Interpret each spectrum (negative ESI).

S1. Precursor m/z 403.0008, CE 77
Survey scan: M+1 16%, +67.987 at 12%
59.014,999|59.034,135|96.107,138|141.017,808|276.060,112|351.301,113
Reads as salt cluster ion (C8H15O12PNa3-). Retention 9.2 min.

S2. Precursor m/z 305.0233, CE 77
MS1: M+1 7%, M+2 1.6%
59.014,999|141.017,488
Reads as salt cluster ion (C8H12O8Na3-). Retention 9.2 min.

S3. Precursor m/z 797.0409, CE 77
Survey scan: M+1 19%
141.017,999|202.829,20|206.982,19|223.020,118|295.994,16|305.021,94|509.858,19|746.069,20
Reads as salt cluster ion (C20H30O20Na9-). Retention 9.2 min.

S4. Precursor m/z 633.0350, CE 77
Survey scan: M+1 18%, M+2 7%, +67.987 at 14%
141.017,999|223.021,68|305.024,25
Reads as salt cluster ion (C16H24O16Na7-). Retention 9.2 min.

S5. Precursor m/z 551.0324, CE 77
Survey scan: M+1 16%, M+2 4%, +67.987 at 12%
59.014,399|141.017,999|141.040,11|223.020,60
Reads as salt cluster ion (C14H21O14Na6-). Retention 9.2 min.

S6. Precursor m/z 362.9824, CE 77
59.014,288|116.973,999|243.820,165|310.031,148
Reads as inorganic or metal-containing ion. Retention 9.2 min.

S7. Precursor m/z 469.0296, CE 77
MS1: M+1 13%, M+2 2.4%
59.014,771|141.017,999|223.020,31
Reads as salt cluster ion (C12H18O12Na5-). Retention 9.2 min.

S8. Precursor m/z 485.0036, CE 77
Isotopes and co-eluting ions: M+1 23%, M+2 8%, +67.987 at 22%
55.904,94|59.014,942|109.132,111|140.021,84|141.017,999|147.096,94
Reads as salt cluster ion (C12H18O12Na4K-). Retention 9.2 min.

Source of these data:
Organism: Escherichia coli
Acquired on: Thermo Orbitrap Exploris 240
Material: bacterial cell pellet
Strain: clinical isolate
Time: 2 h
Dose: 4x MIC
Dataset: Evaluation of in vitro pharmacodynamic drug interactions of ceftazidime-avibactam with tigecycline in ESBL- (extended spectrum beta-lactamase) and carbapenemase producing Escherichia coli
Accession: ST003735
